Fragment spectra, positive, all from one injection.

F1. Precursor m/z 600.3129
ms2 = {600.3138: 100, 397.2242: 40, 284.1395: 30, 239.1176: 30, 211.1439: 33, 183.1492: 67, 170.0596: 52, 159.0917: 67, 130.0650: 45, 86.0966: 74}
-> Candidate ion formulas, none certain: C28H46N3O11+ 0.58. Assuming C28H46N3O11+: main product ions: 284.1395 C16H18N3O2+, 239.1176 C15H15N2O+, 211.1439 C11H19N2O2+, 183.1492 C10H19N2O+, 170.0596 C11H8NO+, 159.0917 C10H11N2+, 130.0650 C9H8N+, 86.0966 C5H12N+. Retention time: 263 s.

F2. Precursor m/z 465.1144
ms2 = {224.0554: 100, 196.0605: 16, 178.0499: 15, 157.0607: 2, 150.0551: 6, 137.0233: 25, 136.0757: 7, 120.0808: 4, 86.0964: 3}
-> [M+H]+ of C20H20N2O11; best candidate, uncertain: 2,3-dihydroxy-N-benzoylserine dimer, O=C(NC(COC(=O)C(CO)NC(=O)c1cccc(O)c1O)C(=O)O)c1cccc(O)c1O. Retention time: 263 s.
Annotated peaks: 136.0757 C8H10NO+; 137.0233 C7H5O3+; 150.0551 C8H8NO2+; 178.0499 C9H8NO3+; 196.0605 C9H10NO4+; 224.0554 C10H10NO5+
Ranked candidates for C20H20N2O11 [M+H]+: 0.58 2,3-dihydroxy-N-benzoylserine dimer, O=C(NC(COC(=O)C(CO)NC(=O)c1cccc(O)c1O)C(=O)O)c1cccc(O)c1O; 0.42 not listed

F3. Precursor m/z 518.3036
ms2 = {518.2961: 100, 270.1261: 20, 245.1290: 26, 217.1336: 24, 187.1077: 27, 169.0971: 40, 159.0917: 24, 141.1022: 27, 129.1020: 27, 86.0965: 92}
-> By mass alone: 169.0971 C8H13N2O2+, 159.0917 C10H11N2+, 141.1022 C7H13N2O+, 86.0965 C5H12N+. Retention time: 262 s.

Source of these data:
Organism: Escherichia coli
Mass spectrometer: Q Exactive
Preparation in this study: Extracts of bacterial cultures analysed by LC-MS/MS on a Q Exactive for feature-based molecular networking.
Strain: Nissle
Data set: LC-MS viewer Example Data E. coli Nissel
